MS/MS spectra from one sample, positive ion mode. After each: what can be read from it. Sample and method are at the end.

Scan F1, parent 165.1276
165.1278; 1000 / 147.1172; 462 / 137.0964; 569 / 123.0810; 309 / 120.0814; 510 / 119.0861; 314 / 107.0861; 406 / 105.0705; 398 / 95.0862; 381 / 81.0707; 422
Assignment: Precursor loses H2O to 147.1172, C2H4 to 137.0964, C3H6 to 123.0810, C2H6O to 119.0861. By mass alone: 147.1172 C11H15+, 137.0964 C9H13O+, 123.0810 C8H11O+, 120.0814 C8H10N+, 119.0861 C9H11+, 107.0861 C8H11+, 105.0705 C8H9+, 95.0862 C7H11+, 81.0707 C6H9+. Often a marker: 120.0814 (phenylalanine immonium); isomers are possible. Retention 9.5 min.

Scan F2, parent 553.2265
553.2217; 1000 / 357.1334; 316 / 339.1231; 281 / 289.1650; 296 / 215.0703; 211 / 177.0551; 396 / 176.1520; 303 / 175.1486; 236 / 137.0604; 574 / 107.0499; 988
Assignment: By mass alone: 137.0604 C8H9O2+, 107.0499 C7H7O+. Retention 9.7 min.

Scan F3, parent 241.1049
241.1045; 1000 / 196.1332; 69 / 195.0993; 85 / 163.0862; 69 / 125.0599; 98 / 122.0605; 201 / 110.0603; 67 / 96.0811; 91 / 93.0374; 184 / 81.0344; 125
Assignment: Precursor loses CH2O2 to 195.0993. By mass alone: 122.0605 C7H8NO+, 110.0603 C6H8NO+, 96.0811 C6H10N+. Retention 9.6 min.

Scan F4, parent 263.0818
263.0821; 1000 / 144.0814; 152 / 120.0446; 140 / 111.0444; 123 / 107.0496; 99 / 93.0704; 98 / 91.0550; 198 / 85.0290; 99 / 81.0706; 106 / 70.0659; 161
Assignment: Ion formula probably C16H11N2O2+. Retention 9.5 min.

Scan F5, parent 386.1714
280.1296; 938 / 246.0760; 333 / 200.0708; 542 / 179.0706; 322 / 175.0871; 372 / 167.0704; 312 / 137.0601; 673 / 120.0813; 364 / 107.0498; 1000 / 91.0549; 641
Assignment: By mass alone: 120.0813 C8H10N+, 107.0498 C7H7O+, 91.0549 C7H7+. Often a marker: 120.0813 (phenylalanine immonium), 91.0549 (benzyl or tropylium); isomers are possible. Retention 9.6 min.

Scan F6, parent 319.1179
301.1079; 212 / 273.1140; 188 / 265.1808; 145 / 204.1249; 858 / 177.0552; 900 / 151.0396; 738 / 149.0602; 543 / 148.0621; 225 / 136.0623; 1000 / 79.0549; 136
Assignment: Likely formula C17H18O6 ([M+H]+, ion C17H19O6+). Retention 9.5 min.
Peak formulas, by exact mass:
- 79.0549 = C6H7+
- 149.0602 = C9H9O2+
- 151.0396 = C8H7O3+
- 177.0552 = C10H9O3+
- 273.1140 = C16H17O4+
- 301.1079 = C17H17O5+
Possible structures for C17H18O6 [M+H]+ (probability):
- COc1cc(C(=O)C(CO)c2ccc(O)c(OC)c2)ccc1O: 11%
- Erone, COc1cc(C(=O)C(CO)Oc2ccccc2OC)ccc1O: 11%
- COc1ccc(C(=O)C(O)Cc2ccc(O)c(OC)c2)c(O)c1: 4%
- other: 74%

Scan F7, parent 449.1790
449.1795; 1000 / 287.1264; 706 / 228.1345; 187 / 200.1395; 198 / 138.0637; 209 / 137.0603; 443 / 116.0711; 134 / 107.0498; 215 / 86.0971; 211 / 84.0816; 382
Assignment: Precursor loses C6H10O5 to 287.1264. By mass alone: 137.0603 C8H9O2+, 116.0711 C5H10NO2+, 107.0498 C7H7O+, 86.0971 C5H12N+, 84.0816 C5H10N+. Often a marker: 86.0971 (leucine or isoleucine immonium), 84.0816 (lysine or pipecolate immonium); isomers are possible. Retention 9.7 min.

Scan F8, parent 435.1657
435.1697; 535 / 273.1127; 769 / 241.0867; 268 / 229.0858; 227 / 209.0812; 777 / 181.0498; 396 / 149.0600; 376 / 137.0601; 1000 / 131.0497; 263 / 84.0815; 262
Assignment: Precursor loses C6H10O5 to 273.1127. By mass alone: 84.0815 C5H10N+. Often a marker: 84.0815 (lysine or pipecolate immonium); isomers are possible. Retention 9.6 min.

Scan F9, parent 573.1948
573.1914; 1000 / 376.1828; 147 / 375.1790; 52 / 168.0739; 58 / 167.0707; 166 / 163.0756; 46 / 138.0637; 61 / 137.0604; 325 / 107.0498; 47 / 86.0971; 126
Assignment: By mass alone: 137.0604 C8H9O2+, 107.0498 C7H7O+, 86.0971 C5H12N+. Often a marker: 86.0971 (leucine or isoleucine immonium); isomers are possible. Retention 9.6 min.

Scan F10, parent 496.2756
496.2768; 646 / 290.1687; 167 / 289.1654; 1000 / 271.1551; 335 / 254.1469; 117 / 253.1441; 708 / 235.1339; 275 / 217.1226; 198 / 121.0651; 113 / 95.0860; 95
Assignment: Likely formula C22H38O11 ([M+NH4]+, ion C22H42NO11+). Retention 9.5 min.
Peak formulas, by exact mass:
- 95.0860 = C7H11+
- 121.0651 = C8H9O+
- 217.1226 = C14H17O2+
- 235.1339 = C14H19O3+
- 253.1441 = C14H21O4+
- 271.1551 = C14H23O5+
- 289.1654 = C14H25O6+
- 496.2768 = C22H42NO11+ precursor

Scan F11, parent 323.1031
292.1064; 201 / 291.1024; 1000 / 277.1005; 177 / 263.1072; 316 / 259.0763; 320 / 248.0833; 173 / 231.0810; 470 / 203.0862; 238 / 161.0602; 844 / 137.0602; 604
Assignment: Ion formula probably C18H15N2O4+. A better scan would help confirm this. Retention 9.7 min.

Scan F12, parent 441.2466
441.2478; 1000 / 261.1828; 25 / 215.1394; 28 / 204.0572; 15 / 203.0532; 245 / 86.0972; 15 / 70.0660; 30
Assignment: Precursor loses C6H12O6 to 261.1828. By mass alone: 86.0972 C5H12N+. Retention 9.6 min.

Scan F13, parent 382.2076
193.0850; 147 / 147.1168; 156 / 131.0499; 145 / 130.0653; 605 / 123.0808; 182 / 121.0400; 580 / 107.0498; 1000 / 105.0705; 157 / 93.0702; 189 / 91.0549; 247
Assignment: By mass alone: 130.0653 C9H8N+, 123.0808 C8H11O+, 107.0498 C7H7O+, 105.0705 C8H9+, 93.0702 C7H9+, 91.0549 C7H7+. Often a marker: 130.0653 (indole methylene), 91.0549 (benzyl or tropylium); isomers are possible. Retention 9.7 min.

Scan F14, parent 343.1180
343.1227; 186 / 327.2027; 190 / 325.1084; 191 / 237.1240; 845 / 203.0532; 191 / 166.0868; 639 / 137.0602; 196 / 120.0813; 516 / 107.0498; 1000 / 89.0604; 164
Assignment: Precursor loses H2O to 325.1084. By mass alone: 120.0813 C8H10N+, 107.0498 C7H7O+, 89.0604 C4H9O2+. Often a marker: 120.0813 (phenylalanine immonium), 89.0604 (polyethylene glycol unit); isomers are possible. Retention 9.6 min.

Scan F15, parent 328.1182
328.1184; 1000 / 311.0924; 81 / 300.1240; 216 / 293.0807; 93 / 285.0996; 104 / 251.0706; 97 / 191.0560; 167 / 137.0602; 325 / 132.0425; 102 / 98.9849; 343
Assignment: Ion formula probably C18H18NO5+. Retention 9.7 min.
Peak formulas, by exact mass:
- 137.0602 = C8H9O2+
- 251.0706 = C16H11O3+
- 300.1240 = C17H18NO4+
- 311.0924 = C18H15O5+
- 328.1184 = C18H18NO5+ precursor

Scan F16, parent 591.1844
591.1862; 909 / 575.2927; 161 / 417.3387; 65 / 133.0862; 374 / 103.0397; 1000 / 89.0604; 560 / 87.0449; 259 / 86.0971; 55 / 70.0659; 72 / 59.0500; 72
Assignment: By mass alone: 133.0862 C6H13O3+, 103.0397 C4H7O3+, 89.0604 C4H9O2+, 87.0449 C4H7O2+, 86.0971 C5H12N+, 70.0659 C4H8N+. Often a marker: 133.0862 (polyethylene glycol unit), 89.0604 (polyethylene glycol unit); isomers are possible. Retention 9.7 min.

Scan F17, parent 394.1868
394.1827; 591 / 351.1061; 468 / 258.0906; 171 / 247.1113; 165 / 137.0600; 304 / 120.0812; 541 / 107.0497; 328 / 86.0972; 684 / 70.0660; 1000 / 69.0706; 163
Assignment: By mass alone: 120.0812 C8H10N+, 107.0497 C7H7O+, 86.0972 C5H12N+, 69.0706 C5H9+. Often a marker: 120.0812 (phenylalanine immonium), 86.0972 (leucine or isoleucine immonium); isomers are possible. Retention 9.5 min.

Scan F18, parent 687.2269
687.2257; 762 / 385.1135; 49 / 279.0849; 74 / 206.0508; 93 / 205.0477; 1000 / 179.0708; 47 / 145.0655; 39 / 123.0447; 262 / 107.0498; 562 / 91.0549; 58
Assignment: Likely formula C32H40O15 ([M+Na]+, ion C32H40NaO15+). Retention 9.6 min.
Peak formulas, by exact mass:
- 91.0549 = C7H7+
- 107.0498 = C7H7O+
- 123.0447 = C7H7O2+
- 179.0708 = C10H11O3+
- 205.0477 = C9H10NaO4+
- 279.0849 = C12H16NaO6+
- 385.1135 = C15H22NaO10+
- 687.2257 = C32H40NaO15+ precursor

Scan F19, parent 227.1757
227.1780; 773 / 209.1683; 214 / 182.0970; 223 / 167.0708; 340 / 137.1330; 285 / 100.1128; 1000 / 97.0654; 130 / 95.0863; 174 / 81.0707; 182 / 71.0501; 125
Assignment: Ion formula probably C12H23N2O2+. Retention 9.7 min.
Peak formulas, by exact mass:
- 71.0501 = C4H7O+
- 81.0707 = C6H9+
- 95.0863 = C7H11+
- 97.0654 = C6H9O+
- 100.1128 = C6H14N+
- 137.1330 = C10H17+
- 227.1780 = C12H23N2O2+ precursor

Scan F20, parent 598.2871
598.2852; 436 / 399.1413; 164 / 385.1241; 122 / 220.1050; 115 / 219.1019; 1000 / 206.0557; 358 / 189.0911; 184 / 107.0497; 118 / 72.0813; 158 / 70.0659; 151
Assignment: By mass alone: 107.0497 C7H7O+, 72.0813 C4H10N+, 70.0659 C4H8N+. Often a marker: 70.0659 (proline immonium); isomers are possible. Retention 9.7 min.

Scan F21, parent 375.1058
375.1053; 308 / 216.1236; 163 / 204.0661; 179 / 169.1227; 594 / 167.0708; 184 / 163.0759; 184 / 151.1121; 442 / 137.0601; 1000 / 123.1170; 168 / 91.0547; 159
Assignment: Likely formula C14H24O9 ([M+K]+, ion C14H24KO9+). Likely class: Fatty Acyls. This ion alone may not settle the call. Retention 9.7 min.
Peak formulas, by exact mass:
- 91.0547 = C7H7+
- 123.1170 = C9H15+
- 137.0601 = C8H9O2+
- 151.1121 = C10H15O+
- 163.0759 = C10H11O2+
- 167.0708 = C9H11O3+
- 169.1227 = C10H17O2+
- 375.1053 = C14H24KO9+ precursor

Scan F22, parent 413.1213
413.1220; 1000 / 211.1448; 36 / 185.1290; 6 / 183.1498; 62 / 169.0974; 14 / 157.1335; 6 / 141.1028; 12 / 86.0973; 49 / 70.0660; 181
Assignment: By mass alone: 141.1028 C7H13N2O+, 86.0973 C5H12N+, 70.0660 C4H8N+. Often a marker: 86.0973 (leucine or isoleucine immonium), 70.0660 (proline immonium); isomers are possible. Retention 9.5 min.

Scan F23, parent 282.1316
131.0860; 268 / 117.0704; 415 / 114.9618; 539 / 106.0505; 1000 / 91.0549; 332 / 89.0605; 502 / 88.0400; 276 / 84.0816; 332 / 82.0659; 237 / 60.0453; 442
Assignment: Likely formula C12H21NO5 ([M+Na]+, ion C12H21NNaO5+). Likely class: Carboxylic acids and derivatives. This ion alone may not settle the call. Retention 9.6 min.
Peak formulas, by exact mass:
- 60.0453 = C2H6NO+
- 82.0659 = C5H8N+
- 84.0816 = C5H10N+
- 88.0400 = C3H6NO2+
- 89.0605 = C4H9O2+
- 91.0549 = C7H7+
- 106.0505 = C3H8NO3+
- 117.0704 = C9H9+
- 131.0860 = C10H11+

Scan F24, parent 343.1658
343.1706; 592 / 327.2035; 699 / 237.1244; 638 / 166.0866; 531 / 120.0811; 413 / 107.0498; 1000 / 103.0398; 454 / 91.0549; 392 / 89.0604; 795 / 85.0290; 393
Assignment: Likely formula C19H22N2O4 ([M+H]+, ion C19H23N2O4+). Retention 9.6 min.
Peak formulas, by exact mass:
- 85.0290 = C4H5O2+
- 91.0549 = C7H7+
- 103.0398 = C4H7O3+
- 107.0498 = C7H7O+
- 120.0811 = C8H10N+
- 166.0866 = C9H12NO2+
- 237.1244 = C12H17N2O3+
- 343.1706 = C19H23N2O4+ precursor

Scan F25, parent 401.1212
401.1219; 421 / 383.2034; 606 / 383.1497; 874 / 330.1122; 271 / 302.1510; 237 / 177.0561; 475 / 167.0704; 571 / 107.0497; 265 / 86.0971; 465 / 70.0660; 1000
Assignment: By mass alone: 107.0497 C7H7O+, 86.0971 C5H12N+, 70.0660 C4H8N+. Often a marker: 86.0971 (leucine or isoleucine immonium), 70.0660 (proline immonium); isomers are possible. Retention 9.6 min.

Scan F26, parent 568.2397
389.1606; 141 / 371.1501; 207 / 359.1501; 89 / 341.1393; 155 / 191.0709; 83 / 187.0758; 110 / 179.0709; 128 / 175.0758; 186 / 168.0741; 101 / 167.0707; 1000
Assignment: Tentatively Scorzonoside, COc1cc(C2Oc3c(OC)cc(C=CCO)cc3C2CO)cc(OC)c1OC1OC(CO)C(O)C(O)C1O or a related isomer (C27H34O12, [M+NH4]+). Retention 9.6 min.
Peak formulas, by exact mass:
- 167.0707 = C9H11O3+
- 175.0758 = C11H11O2+
- 179.0709 = C10H11O3+
- 187.0758 = C12H11O2+
- 191.0709 = C11H11O3+
- 341.1393 = C20H21O5+
- 359.1501 = C20H23O6+
- 371.1501 = C21H23O6+
- 389.1606 = C21H25O7+
Possible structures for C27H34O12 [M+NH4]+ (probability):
- Scorzonoside, COc1cc(C2Oc3c(OC)cc(C=CCO)cc3C2CO)cc(OC)c1OC1OC(CO)C(O)C(O)C1O: 13%
- COc1cc(C2Oc3c(OC)cc(C=CCO)cc3C2COC2OC(CO)C(O)C(O)C2O)cc(OC)c1O: 4%
- other: 83%

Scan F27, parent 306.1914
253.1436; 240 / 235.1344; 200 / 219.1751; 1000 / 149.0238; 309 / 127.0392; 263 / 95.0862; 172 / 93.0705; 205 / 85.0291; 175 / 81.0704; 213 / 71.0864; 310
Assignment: Ion formula probably C14H28NO6+. This ion alone may not settle the call. Retention 9.5 min.
Peak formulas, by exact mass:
- 71.0864 = C5H11+
- 81.0704 = C6H9+
- 85.0291 = C4H5O2+
- 93.0705 = C7H9+
- 95.0862 = C7H11+
- 127.0392 = C6H7O3+
- 149.0238 = C8H5O3+
- 235.1344 = C14H19O3+

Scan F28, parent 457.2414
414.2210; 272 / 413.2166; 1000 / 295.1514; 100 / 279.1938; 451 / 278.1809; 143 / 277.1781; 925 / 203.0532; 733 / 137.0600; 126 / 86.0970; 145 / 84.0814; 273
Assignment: Precursor loses C6H12O6 to 277.1781. By mass alone: 86.0970 C5H12N+, 84.0814 C5H10N+. Often a marker: 84.0814 (lysine or pipecolate immonium); isomers are possible. Retention 9.7 min.

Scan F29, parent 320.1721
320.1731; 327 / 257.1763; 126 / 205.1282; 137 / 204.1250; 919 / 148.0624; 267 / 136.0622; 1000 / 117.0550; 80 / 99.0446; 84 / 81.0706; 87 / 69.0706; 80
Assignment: Likely formula C15H21N5O3 ([M+H]+, ion C15H22N5O3+). Retention 9.6 min.
Peak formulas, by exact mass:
- 69.0706 = C5H9+
- 81.0706 = C6H9+
- 99.0446 = C5H7O2+
- 117.0550 = C5H9O3+
- 136.0622 = C5H6N5+
- 148.0624 = C6H6N5+
- 204.1250 = C10H14N5+
- 320.1731 = C15H22N5O3+ precursor
Possible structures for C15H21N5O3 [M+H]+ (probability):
- CC(C)=CCNc1ncnc2c1ncn2C1CC(O)C(CO)O1: 30%
- 5  -Deoxy-deoxyzeatin riboside, CC(C)=CCNc1ncnc2c1ncn2C1OC(C)C(O)C1O: 4%
- other: 66%

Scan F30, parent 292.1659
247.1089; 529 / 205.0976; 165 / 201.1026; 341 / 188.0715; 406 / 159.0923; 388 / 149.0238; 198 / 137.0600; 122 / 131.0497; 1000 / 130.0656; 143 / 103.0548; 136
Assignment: Tentative formulas, best first: C15H22N3O3+, score 0.70. Under C15H22N3O3+: main product ions: 247.1089 C13H15N2O3+, 205.0976 C11H13N2O2+, 201.1026 C12H13N2O+, 188.0715 C11H10NO2+, 159.0923 C10H11N2+, 149.0238 C8H5O3+, 137.0600 C8H9O2+, 131.0497 C9H7O+, 130.0656 C9H8N+, 103.0548 C8H7+. Precursor loses C2H7N to 247.1089, C3H9NO2 to 201.1026. Retention 9.7 min.

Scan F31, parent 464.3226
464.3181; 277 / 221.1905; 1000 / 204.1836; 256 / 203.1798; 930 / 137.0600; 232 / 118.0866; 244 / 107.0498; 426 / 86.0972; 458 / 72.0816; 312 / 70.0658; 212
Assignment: By mass alone: 118.0866 C5H12NO2+, 107.0498 C7H7O+, 86.0972 C5H12N+, 72.0816 C4H10N+, 70.0658 C4H8N+. Often a marker: 86.0972 (leucine or isoleucine immonium), 70.0658 (proline immonium); isomers are possible. Retention 9.6 min.

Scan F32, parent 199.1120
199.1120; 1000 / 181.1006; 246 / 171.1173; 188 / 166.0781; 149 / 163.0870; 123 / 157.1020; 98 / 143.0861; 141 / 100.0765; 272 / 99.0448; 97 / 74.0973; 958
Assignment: Composition C14H15O+; not identified further. This ion alone may not settle the call. Retention 9.5 min.

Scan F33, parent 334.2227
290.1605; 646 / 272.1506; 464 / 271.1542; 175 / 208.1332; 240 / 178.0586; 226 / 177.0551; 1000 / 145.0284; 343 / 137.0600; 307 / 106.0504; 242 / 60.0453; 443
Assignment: Ion formula probably C16H32NO6+. This spectrum alone may not be enough to confirm it. Retention 9.7 min.
Peak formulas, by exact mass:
- 137.0600 = C8H9O2+
- 145.0284 = C9H5O2+
- 177.0551 = C10H9O3+
- 272.1506 = C13H22NO5+
- 290.1605 = C13H24NO6+

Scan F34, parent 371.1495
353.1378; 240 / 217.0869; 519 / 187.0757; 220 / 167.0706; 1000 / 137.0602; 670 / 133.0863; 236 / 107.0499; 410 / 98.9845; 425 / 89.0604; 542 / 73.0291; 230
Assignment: By mass alone: 133.0863 C6H13O3+, 107.0499 C7H7O+, 89.0604 C4H9O2+, 73.0291 C3H5O2+. Often a marker: 133.0863 (polyethylene glycol unit), 89.0604 (polyethylene glycol unit); isomers are possible. Retention 9.6 min.

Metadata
Organism or sample type: Cyrtopodium glutiniferum
MS platform: Q Exactive Plus
Study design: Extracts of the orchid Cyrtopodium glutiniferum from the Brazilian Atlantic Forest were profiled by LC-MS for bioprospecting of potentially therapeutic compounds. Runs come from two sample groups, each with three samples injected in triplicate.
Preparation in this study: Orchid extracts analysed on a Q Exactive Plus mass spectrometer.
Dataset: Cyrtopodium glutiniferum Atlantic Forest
